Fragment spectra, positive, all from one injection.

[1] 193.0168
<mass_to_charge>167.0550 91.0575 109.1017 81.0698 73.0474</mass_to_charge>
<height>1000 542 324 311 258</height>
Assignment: Reads as siloxane background ion. Estimated probability 0.95. RT = 996 s

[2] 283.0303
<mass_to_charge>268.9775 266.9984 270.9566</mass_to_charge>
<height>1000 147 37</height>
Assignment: Reads as inorganic or metal-containing ion. Estimated probability 0.80. RT = 998 s

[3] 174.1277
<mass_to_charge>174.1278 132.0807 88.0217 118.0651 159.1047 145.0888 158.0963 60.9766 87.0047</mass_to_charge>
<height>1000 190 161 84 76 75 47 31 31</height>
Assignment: [M+H]+ of C12H15N, probably 2,2,4-Trimethyl-1,2-dihydroquinoline, CC1=CC(C)(C)Nc2ccccc21. Estimated probability 0.82. RT = 998 s.
Fragment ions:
118.0651: C8H8N+ (C4H8 lost)
132.0807: C9H10N+ (C3H6 lost)
145.0888: C10H11N+•
158.0963: C11H12N+ (CH4 lost)
159.1047: C11H13N+•
174.1278: C12H16N+ (precursor)
Chance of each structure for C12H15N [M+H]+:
82% 2,2,4-Trimethyl-1,2-dihydroquinoline, CC1=CC(C)(C)Nc2ccccc21
18% other

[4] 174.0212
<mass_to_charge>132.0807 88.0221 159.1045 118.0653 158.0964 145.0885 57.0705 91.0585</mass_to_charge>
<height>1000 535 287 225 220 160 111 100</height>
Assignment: Reads as inorganic or metal-containing ion. A better scan would help confirm this. Estimated probability 0.78. RT = 999 s

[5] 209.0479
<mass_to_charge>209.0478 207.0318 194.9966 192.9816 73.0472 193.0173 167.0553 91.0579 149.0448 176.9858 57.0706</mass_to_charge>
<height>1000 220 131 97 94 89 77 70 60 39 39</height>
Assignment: Reads as siloxane background ion. Estimated probability 0.95. RT = 1000 s

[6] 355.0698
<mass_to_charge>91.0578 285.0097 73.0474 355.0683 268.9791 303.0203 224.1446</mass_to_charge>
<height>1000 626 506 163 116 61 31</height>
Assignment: Reads as siloxane background ion. Estimated probability 0.95. RT = 1002 s

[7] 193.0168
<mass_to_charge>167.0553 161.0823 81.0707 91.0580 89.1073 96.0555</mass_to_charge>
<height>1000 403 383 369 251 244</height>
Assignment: Probably not a sample metabolite as such: magnesium adduct ion, MgC8H9O2S+. Estimated probability 0.94. RT = 1002 s

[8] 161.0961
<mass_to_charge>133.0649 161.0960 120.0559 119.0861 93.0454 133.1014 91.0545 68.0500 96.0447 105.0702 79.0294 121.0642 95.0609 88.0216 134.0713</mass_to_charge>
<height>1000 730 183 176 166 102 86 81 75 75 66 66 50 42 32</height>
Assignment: Ion formula probably C11H13O+. Estimated probability 0.66. RT = 1004 s.
Fragment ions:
91.0545: C7H7+ (C4H6O lost)
105.0702: C8H9+ (C3H4O lost)
119.0861: C9H11+ (C2H2O lost)
121.0642: C8H9O+ (C3H4 lost)
133.0649: C9H9O+ (C2H4 lost)
133.1014: C10H13+ (CO lost)
161.0960: C11H13O+ (precursor)

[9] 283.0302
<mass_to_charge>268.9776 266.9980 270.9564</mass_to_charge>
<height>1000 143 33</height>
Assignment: Reads as inorganic or metal-containing ion. Estimated probability 0.80. RT = 1004 s

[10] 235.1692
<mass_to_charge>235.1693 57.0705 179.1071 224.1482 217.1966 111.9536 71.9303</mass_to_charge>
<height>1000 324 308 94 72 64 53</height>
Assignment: Tentatively 3,5-Ditert-butyl-4-hydroxybenzaldehyde, CC(C)(C)c1cc(C=O)cc(C(C)(C)C)c1O (C15H22O2, [M+H]+). Estimated probability 0.56. RT = 1004 s.
Fragment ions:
57.0705: C4H9+
179.1071: C11H15O2+ (C4H8 lost)
235.1693: C15H23O2+ (precursor)
Chance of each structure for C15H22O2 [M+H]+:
56% 3,5-Ditert-butyl-4-hydroxybenzaldehyde, CC(C)(C)c1cc(C=O)cc(C(C)(C)C)c1O
10% 3,5-Di-tert-butylsalicylaldehyde, CC(C)(C)c1cc(C=O)c(O)c(C(C)(C)C)c1
34% other

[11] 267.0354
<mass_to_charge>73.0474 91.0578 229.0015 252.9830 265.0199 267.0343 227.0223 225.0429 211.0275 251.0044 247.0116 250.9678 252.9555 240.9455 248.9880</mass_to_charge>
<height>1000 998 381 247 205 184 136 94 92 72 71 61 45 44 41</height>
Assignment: Reads as metal adduct ion. A better scan would help confirm this. Estimated probability 0.95. RT = 1005 s

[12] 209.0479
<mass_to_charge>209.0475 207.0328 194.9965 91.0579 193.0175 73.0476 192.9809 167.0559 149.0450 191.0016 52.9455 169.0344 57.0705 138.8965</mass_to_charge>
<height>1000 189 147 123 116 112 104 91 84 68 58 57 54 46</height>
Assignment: Reads as siloxane background ion. Estimated probability 0.95. RT = 1005 s

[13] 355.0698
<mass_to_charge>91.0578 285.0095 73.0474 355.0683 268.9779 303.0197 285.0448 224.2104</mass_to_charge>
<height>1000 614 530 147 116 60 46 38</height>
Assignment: Reads as siloxane background ion. Estimated probability 0.95. RT = 1007 s

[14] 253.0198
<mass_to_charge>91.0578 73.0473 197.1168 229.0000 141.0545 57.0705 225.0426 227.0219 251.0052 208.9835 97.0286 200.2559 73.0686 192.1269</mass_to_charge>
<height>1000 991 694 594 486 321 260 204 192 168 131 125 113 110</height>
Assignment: Probably not a sample metabolite as such: iron adduct ion, FeC7H17O4S+. Estimated probability 0.92. RT = 1007 s

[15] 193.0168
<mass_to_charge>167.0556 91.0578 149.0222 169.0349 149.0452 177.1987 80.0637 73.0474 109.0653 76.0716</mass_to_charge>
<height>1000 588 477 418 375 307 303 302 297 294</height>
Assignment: Reads as siloxane background ion. Estimated probability 0.95. RT = 1008 s

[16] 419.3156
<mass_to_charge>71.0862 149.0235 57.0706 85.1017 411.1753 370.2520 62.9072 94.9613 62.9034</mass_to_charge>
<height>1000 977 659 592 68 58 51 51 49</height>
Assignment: Formula candidates: C26H43O4+ 0.89. If right, neutral C26H42O4, [M+H]+. If C26H43O4+: fragments: 149.0235 C8H5O3+, 85.1017 C6H13+, 71.0862 C5H11+, 57.0706 C4H9+. RT = 1008 s

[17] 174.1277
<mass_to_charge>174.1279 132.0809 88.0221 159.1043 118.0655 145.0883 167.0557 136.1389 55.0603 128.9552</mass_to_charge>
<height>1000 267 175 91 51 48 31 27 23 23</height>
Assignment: [M+H]+ of C12H15N, probably 2,2,4-Trimethyl-1,2-dihydroquinoline, CC1=CC(C)(C)Nc2ccccc21. Estimated probability 0.82. RT = 1010 s.
Fragment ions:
118.0655: C8H8N+ (C4H8 lost)
132.0809: C9H10N+ (C3H6 lost)
145.0883: C10H11N+•
159.1043: C11H13N+•
174.1279: C12H16N+ (precursor)
Chance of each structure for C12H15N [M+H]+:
82% 2,2,4-Trimethyl-1,2-dihydroquinoline, CC1=CC(C)(C)Nc2ccccc21
18% other

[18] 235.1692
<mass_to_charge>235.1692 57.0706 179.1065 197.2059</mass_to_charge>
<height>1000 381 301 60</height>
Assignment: Tentatively 3,5-Ditert-butyl-4-hydroxybenzaldehyde, CC(C)(C)c1cc(C=O)cc(C(C)(C)C)c1O or a related isomer (C15H22O2, [M+H]+). Estimated probability 0.52. RT = 1010 s.
Fragment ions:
57.0706: C4H9+
179.1065: C11H15O2+ (C4H8 lost)
235.1692: C15H23O2+ (precursor)
Chance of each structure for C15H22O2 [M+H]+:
48% 3,5-Ditert-butyl-4-hydroxybenzaldehyde, CC(C)(C)c1cc(C=O)cc(C(C)(C)C)c1O
17% 3,5-Di-tert-butylsalicylaldehyde, CC(C)(C)c1cc(C=O)c(O)c(C(C)(C)C)c1
3% 2,4-ditert-butyl-3-hydroxybenzaldehyde, CC(C)(C)c1ccc(C=O)c(C(C)(C)C)c1O
32% other

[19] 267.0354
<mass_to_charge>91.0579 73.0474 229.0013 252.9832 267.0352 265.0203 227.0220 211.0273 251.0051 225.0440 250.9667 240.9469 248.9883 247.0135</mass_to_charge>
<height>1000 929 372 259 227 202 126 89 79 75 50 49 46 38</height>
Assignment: Reads as metal adduct ion. A better scan would help confirm this. Estimated probability 0.95. RT = 1010 s

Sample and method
Instrument: Q Exactive HF
Sample metadata: run type: blank; method: C18 reverse phase, positive ESI, Q Exactive HF
Study: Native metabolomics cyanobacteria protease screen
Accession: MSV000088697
